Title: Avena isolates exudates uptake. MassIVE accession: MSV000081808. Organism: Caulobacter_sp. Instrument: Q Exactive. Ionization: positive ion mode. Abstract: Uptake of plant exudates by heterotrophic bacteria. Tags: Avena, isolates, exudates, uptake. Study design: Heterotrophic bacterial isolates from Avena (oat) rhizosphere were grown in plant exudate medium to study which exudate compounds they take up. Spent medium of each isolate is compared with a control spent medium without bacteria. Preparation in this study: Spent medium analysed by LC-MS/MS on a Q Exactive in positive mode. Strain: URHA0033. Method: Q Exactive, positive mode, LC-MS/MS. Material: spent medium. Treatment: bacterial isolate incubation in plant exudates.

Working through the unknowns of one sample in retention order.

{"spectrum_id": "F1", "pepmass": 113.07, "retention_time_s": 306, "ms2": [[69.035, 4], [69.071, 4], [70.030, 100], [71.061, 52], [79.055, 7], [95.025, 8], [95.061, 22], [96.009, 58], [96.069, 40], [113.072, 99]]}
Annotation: By mass alone: 95.061 C5H7N2+.

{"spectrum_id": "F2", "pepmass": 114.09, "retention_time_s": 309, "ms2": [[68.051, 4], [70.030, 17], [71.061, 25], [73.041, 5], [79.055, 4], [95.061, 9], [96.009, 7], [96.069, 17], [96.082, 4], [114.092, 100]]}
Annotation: Unknown.

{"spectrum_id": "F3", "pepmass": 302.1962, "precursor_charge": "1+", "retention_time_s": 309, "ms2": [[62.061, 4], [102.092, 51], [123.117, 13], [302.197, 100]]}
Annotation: By mass alone: 123.117 C9H15+, 102.092 C5H12NO+.

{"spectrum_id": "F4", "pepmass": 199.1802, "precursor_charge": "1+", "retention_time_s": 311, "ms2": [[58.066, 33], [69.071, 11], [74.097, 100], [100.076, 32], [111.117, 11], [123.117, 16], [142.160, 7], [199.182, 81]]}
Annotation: By mass alone: 142.160 C9H20N+, 123.117 C9H15+, 111.117 C8H15+, 100.076 C5H10NO+, 74.097 C4H12N+, 69.071 C5H9+.

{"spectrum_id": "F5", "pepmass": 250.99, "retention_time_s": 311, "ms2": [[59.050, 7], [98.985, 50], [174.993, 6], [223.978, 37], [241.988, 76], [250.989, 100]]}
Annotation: Likely inorganic or metal-containing ion.

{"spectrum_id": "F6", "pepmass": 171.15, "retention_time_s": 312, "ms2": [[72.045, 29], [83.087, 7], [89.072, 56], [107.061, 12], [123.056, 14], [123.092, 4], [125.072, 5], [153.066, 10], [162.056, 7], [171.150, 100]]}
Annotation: By mass alone: 89.072 C3H9N2O+, 72.045 C3H6NO+.

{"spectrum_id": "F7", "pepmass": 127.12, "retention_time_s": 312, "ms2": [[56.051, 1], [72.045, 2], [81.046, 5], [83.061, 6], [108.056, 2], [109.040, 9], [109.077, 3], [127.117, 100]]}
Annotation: Unassigned.

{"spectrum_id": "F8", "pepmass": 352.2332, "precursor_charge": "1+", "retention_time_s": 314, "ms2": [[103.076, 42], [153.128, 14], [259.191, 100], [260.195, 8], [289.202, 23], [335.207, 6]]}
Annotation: By mass alone: 103.076 C5H11O2+.

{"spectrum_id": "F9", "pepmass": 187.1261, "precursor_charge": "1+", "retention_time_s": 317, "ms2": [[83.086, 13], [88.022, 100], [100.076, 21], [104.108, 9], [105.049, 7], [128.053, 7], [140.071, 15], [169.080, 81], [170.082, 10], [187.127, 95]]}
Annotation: By mass alone: 83.086 C6H11+.

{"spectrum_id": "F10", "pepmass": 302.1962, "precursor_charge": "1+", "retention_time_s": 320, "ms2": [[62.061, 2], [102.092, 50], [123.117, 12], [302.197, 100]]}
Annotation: By mass alone: 123.117 C9H15+, 102.092 C5H12NO+.

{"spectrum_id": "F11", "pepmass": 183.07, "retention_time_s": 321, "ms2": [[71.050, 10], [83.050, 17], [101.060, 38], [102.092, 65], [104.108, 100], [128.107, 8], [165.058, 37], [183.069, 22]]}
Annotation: Unknown.

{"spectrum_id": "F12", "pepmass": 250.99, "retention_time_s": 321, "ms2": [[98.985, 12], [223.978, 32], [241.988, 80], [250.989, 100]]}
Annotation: Likely inorganic or metal-containing ion.

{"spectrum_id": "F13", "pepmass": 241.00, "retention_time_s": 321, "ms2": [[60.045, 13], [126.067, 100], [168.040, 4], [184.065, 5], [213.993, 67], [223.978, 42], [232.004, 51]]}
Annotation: Unassigned.

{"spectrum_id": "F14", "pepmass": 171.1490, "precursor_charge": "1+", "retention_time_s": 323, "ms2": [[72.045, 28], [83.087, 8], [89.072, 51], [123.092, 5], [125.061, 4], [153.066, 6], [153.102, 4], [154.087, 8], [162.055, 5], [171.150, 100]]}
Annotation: By mass alone: 89.072 C3H9N2O+, 83.087 C6H11+.

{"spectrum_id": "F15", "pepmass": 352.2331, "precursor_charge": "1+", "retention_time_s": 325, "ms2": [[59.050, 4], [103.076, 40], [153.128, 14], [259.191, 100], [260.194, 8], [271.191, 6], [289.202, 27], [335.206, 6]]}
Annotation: By mass alone: 103.076 C5H11O2+.
